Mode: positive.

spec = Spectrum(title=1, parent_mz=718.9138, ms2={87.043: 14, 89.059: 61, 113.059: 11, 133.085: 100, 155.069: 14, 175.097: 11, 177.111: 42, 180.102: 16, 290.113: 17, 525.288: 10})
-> Small ions: 133.085 C6H13O3+, 89.059 C4H9O2+, 87.043 C4H7O2+. Often a marker: 133.085 (polyethylene glycol unit), 89.059 (polyethylene glycol unit); isomers are possible. No formula scored well. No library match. Observed at 4.0 min.

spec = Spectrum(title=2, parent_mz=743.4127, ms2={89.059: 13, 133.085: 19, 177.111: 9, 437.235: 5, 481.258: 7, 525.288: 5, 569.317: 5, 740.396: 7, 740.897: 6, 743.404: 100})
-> Small ions: 89.059 C4H9O2+. Often a marker: 89.059 (polyethylene glycol unit); isomers are possible. No formula scored well. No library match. Observed at 4.0 min.

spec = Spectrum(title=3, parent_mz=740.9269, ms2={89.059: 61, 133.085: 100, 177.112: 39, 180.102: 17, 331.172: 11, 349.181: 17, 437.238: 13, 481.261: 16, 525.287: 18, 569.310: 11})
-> Small ions: 89.059 C4H9O2+. Often a marker: 89.059 (polyethylene glycol unit); isomers are possible. No formula scored well. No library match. Observed at 4.0 min.

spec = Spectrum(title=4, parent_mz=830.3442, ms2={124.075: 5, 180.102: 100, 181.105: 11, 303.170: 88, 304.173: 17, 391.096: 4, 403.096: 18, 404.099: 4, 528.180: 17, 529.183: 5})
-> Tentative composition C40H56N5O10S2+. This ion alone may not settle the call. Observed at 4.1 min.

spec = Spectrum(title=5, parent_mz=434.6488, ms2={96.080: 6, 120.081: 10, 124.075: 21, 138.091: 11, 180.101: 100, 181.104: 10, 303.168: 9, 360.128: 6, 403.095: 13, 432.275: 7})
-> Small ions: 138.091 C8H12NO+, 124.075 C7H10NO+, 96.080 C6H10N+. No formula scored well. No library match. Observed at 4.1 min.

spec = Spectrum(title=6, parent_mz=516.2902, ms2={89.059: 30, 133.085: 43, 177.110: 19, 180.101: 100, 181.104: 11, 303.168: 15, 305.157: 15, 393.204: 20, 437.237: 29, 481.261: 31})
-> Small ions: 89.059 C4H9O2+. Often a marker: 89.059 (polyethylene glycol unit); isomers are possible. No formula scored well. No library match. Observed at 4.1 min.

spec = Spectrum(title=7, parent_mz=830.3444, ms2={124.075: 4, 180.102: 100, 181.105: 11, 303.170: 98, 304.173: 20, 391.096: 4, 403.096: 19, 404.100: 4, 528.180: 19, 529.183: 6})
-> Tentative composition C40H56N5O10S2+. This ion alone may not settle the call. Observed at 4.1 min.

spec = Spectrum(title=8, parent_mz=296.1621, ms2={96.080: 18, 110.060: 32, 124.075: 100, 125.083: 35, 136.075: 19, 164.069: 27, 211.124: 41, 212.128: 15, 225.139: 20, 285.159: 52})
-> Small ions: 110.060 C6H8NO+, 96.080 C6H10N+. No formula scored well. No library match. Observed at 4.1 min.

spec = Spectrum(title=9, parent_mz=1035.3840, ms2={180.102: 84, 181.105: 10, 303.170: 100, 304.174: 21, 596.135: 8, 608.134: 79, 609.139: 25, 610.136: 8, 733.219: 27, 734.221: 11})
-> Tentative composition C44H60N12NaO12S2+. This ion alone may not settle the call. Observed at 4.2 min.

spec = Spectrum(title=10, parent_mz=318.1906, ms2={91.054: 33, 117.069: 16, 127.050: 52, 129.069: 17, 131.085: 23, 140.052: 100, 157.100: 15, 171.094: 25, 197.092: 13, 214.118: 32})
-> Small ions: 127.050 C5H7N2O2+, 117.069 C9H9+, 91.054 C7H7+. Often a marker: 91.054 (benzyl or tropylium); isomers are possible. No formula scored well. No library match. Observed at 4.2 min.

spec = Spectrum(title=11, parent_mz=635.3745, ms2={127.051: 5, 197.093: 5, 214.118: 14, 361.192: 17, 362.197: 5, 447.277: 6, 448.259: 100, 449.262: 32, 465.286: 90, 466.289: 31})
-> [M+H]+ of C35H50N6O3S, probably CC(C)c1nc(CN(C)C(=O)NC(CCN2CCOCC2)C(=O)NC(CCC(N)Cc2ccccc2)Cc2ccccc2)cs1. Observed at 4.2 min.
Ranked candidates for C35H50N6O3S [M+H]+: 0.77 CC(C)c1nc(CN(C)C(=O)NC(CCN2CCOCC2)C(=O)NC(CCC(N)Cc2ccccc2)Cc2ccccc2)cs1; 0.23 not listed

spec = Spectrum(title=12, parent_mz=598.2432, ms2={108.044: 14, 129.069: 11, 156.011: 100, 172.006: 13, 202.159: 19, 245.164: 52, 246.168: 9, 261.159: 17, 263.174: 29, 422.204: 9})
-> Small ions: 129.069 C10H9+. No formula scored well. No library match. Observed at 4.2 min.

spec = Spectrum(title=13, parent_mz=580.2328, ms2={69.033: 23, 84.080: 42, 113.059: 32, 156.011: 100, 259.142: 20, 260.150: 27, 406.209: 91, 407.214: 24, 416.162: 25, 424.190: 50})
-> Tentative composition C27H38N3O9S+. Observed at 4.2 min.
Ranked candidates for C27H37N3O9S [M+H]+: 0.15 CC(C)(O)CN(CC(O)C(Cc1ccccc1)NC(=O)OC1COC2OCC(O)C12)S(=O)(=O)c1ccc(N)cc1 (in silico); 0.85 not listed

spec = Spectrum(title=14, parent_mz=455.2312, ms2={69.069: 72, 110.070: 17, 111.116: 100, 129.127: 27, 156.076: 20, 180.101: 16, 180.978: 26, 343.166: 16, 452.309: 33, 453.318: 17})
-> Ion C20H39O9S+, likely [M+H]+ of C20H38O9S; structure open. This ion alone may not settle the call. Observed at 4.2 min.

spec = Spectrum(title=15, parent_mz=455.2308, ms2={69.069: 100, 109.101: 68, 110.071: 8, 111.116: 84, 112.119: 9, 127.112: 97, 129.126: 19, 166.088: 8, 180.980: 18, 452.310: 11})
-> Ion C20H39O9S+, likely [M+H]+ of C20H38O9S; structure open. This ion alone may not settle the call. Observed at 4.2 min.

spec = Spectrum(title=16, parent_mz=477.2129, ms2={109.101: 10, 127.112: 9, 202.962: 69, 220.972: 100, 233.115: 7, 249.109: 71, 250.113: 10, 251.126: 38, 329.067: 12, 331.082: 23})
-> Ion C20H38NaO9S+, likely [M+Na]+ of C20H38O9S; structure open. A better scan would help confirm this. Observed at 4.3 min.

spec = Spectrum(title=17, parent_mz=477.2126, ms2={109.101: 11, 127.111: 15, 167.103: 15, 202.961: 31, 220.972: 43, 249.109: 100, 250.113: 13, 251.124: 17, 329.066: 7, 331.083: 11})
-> Ion C20H38NaO9S+, likely [M+Na]+ of C20H38O9S; structure open. Class: Fatty Acyls. A better scan would help confirm this. Observed at 4.3 min.

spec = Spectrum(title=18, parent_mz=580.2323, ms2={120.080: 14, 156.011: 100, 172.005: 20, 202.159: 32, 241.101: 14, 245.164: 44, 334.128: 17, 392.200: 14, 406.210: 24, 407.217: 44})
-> Small ions: 120.080 C8H10N+. No formula scored well. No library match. Observed at 4.3 min.

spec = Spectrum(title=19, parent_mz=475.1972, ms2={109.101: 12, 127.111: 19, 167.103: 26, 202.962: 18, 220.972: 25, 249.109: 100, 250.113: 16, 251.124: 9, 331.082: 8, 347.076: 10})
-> Tentative composition C20H36NaO9S+. Observed at 4.3 min.

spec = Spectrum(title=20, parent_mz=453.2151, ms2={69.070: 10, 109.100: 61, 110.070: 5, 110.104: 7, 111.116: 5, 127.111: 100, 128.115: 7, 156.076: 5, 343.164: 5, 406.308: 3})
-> Tentative composition C20H37O9S+. This ion alone may not settle the call. Observed at 4.3 min.

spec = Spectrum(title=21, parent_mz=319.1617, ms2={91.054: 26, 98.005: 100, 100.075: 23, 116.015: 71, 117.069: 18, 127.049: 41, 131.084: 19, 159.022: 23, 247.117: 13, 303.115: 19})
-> Small ions: 131.084 C10H11+, 127.049 C5H7N2O2+, 117.069 C9H9+, 91.054 C7H7+. Often a marker: 91.054 (benzyl or tropylium); isomers are possible. No formula scored well. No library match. Observed at 4.4 min.

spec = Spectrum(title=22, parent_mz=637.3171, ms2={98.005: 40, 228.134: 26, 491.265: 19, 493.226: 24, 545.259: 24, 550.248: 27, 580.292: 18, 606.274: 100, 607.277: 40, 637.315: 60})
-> Mass differences fit CH5N to 606.274. Main product ions: 606.274 C32H40N5O5S+, 98.005 C4H4NS+. [M+H]+ of C33H44N6O5S, probably CNC(=O)NC(CCN1CCOCC1)C(=O)NC(CCC(Cc1ccccc1)NC(=O)OCc1cncs1)Cc1ccccc1. Observed at 4.4 min.
Ranked candidates for C33H44N6O5S [M+H]+: 0.79 CNC(=O)NC(CCN1CCOCC1)C(=O)NC(CCC(Cc1ccccc1)NC(=O)OCc1cncs1)Cc1ccccc1; 0.21 not listed

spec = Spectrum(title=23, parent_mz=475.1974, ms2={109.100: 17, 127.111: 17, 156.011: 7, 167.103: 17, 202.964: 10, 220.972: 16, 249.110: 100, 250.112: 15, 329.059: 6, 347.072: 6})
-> Assigned ions: 249.110 C12H18NaO4+, 167.103 C8H16NaO2+, 109.100 C8H13+. Tentative composition C20H36NaO9S+. Observed at 4.4 min.

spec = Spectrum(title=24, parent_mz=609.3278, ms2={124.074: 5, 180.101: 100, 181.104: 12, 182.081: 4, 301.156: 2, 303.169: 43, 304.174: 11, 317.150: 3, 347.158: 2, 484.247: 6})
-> Ion C33H45N4O7+, likely [M+H]+ of C33H44N4O7; structure open. Class: Tetrapyrroles and derivatives. Observed at 4.4 min.
Ranked candidates for C33H44N4O7 [M+H]+: 0.30 CCC1=C(C)C(Cc2[nH]c(Cc3[nH]c(CC4NC(=O)C(C)=C4CCO)c(C)c3CCC(=O)O)c(CCC(=O)O)c2C)NC1=O; 0.04 CC=C1C(=O)NC(Cc2[nH]c(Cc3[nH]c(=CC4NC(=O)C(C)C4CC)c(=CO)c3CCC(=O)O)c(CCC(=O)O)c2C)C1C; 0.04 CCC1C(=O)NC(Cc2[nH]c(Cc3[nH]c(C=C4NC(=O)C(C)C4CC)c(C)c3CCC(=O)O)c(CCC(=O)O)c2C)C1=CO; 0.62 not listed

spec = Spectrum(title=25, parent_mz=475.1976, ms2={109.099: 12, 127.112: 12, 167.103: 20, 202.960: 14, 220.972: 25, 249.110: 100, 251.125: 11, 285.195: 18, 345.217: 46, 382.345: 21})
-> Tentative composition C20H36NaO9S+. A better scan would help confirm this. Observed at 4.4 min.

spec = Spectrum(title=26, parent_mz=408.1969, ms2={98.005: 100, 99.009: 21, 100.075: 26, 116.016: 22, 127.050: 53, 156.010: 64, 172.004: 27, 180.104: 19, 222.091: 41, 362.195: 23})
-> Tentatively CC(C)(O)CN(CC(O)C(N)Cc1ccccc1)S(=O)(=O)c1ccc(N)cc1 (C20H29N3O4S, [M+H]+). A better scan would help confirm this. Observed at 4.5 min.
Ranked candidates for C20H29N3O4S [M+H]+: 0.55 CC(C)(O)CN(CC(O)C(N)Cc1ccccc1)S(=O)(=O)c1ccc(N)cc1; 0.45 not listed

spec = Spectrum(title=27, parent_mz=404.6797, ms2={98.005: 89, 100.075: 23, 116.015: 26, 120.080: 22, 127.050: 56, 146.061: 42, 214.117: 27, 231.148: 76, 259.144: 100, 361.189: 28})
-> Small ions: 127.050 C5H7N2O2+, 120.080 C8H10N+. Often a marker: 120.080 (phenylalanine immonium); isomers are possible. No formula scored well. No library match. Observed at 4.5 min.

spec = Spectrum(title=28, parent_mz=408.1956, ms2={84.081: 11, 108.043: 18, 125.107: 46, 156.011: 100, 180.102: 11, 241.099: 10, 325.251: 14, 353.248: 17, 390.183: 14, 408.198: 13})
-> Mass differences fit H2O to 390.183. Tentative composition C20H30N3O4S+. Observed at 4.6 min.

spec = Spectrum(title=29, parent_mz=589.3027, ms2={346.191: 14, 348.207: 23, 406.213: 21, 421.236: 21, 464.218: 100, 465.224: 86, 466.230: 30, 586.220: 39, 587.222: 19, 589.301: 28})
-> Ion C33H41N4O6+, likely [M+H]+ of C33H40N4O6; structure open. Observed at 4.6 min.
Ranked candidates for C33H40N4O6 [M+H]+: 0.13 CC=C1C(=CC2=NC(=Cc3[nH]c(CC4NC(=O)C(CC)=C4C)c(C)c3CCC(=O)O)C(CCC(=O)O)=C2C)NC(=O)C1C (in silico); 0.87 not listed

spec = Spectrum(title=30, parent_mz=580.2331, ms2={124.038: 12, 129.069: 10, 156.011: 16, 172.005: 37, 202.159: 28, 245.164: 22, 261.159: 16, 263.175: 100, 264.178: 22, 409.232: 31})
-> Tentative composition C27H38N3O9S+. Observed at 4.6 min.

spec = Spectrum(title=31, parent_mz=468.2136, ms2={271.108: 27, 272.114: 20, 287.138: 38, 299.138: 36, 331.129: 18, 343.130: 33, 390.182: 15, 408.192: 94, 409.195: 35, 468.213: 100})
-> Mass differences fit C2H4O2 to 408.192. Ion C25H30N3O6+, likely [M+H]+ of C25H29N3O6; structure open. Observed at 4.6 min.
Ranked candidates for C25H29N3O6 [M+H]+: 0.10 CCC1=C(C)C(=Cc2[nH]c(C=C3NC(=O)C(C)=C3CCC(=O)O)c(CCC(=O)O)c2C)NC1=O (in silico); 0.03 CCC1=C(C)C(=O)NC1=Cc1[nH]c(C=C2NC(=O)C(C)=C2CCC(=O)O)c(CCC(=O)O)c1C (in silico); 0.87 not listed

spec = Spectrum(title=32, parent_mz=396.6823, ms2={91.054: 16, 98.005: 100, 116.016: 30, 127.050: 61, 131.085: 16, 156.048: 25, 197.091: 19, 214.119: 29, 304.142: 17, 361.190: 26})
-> Small ions: 131.085 C10H11+, 127.050 C5H7N2O2+, 91.054 C7H7+. Often a marker: 91.054 (benzyl or tropylium); isomers are possible. No formula scored well. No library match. Observed at 4.7 min.

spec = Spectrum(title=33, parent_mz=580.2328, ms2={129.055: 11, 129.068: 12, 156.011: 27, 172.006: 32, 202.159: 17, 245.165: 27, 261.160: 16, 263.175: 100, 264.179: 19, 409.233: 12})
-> Tentative composition C27H38N3O9S+. Observed at 4.7 min.

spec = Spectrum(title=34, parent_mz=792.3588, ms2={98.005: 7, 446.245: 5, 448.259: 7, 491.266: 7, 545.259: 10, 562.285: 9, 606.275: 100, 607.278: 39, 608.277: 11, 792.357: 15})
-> Tentatively CN(Cc1csc(C(C)(C)O)n1)C(=O)NC(CCN1CCOCC1)C(=O)NC(CCC(Cc1ccccc1)NC(=O)OCc1cncs1)Cc1ccccc1 (C40H53N7O6S2, [M+H]+). Observed at 4.7 min.
Ranked candidates for C40H53N7O6S2 [M+H]+: 0.60 CN(Cc1csc(C(C)(C)O)n1)C(=O)NC(CCN1CCOCC1)C(=O)NC(CCC(Cc1ccccc1)NC(=O)OCc1cncs1)Cc1ccccc1; 0.04 CC(CO)c1nc(CN(C)C(=O)NC(CCN2CCOCC2)C(=O)NC(CCC(Cc2ccccc2)NC(=O)OCc2cncs2)Cc2ccccc2)cs1 (in silico); 0.36 not listed

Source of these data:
Species: Homo sapiens
Mass spectrometer: maXis
Study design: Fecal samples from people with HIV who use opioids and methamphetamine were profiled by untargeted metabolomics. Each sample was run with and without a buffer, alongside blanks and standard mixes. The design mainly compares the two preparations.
Preparation in this study: Feces extracted in 50% MeOH with sulfamethazine, diluted 10x, C18 reversed-phase UHPLC on a Bruker maXis Impact QTOF.
Sample metadata: clinical group: HIV infection with opioid and methamphetamine addiction; method: C18 RP-UHPLC, Bruker maXis Impact; material: feces; treatment: no buffer; extract: 50% methanol
Study: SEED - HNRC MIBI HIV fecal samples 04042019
